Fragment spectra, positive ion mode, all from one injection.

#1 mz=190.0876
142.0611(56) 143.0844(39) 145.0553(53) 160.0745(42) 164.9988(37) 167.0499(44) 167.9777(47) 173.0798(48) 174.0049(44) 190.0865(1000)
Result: Ion formula probably C11H12NO2+. Possibly formed in the source. RT = 1.6 min

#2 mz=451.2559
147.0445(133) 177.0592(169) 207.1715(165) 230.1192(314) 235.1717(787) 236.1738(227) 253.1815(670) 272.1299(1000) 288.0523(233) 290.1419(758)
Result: Ion formula probably C21H39O10+. This scan alone may not settle the call. Some main peaks are unassigned, so the spectrum may be mixed. RT = 1.6 min

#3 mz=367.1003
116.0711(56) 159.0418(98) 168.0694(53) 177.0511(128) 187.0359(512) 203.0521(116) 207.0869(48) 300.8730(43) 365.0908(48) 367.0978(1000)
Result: Precursor loses C6H12O6 to 187.0359. Small ions: 116.0711 C5H10NO2+. No confident formula. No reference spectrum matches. RT = 1.5 min

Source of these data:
Organism or sample type: Citrus sinensis
Instrument: maXis 4G
Preparation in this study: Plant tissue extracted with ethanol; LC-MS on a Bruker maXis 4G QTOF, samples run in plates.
This injection: material: Roots; genotype: rootstock: Swingle; strain: Hamlin; hlb disease rating: 3
Data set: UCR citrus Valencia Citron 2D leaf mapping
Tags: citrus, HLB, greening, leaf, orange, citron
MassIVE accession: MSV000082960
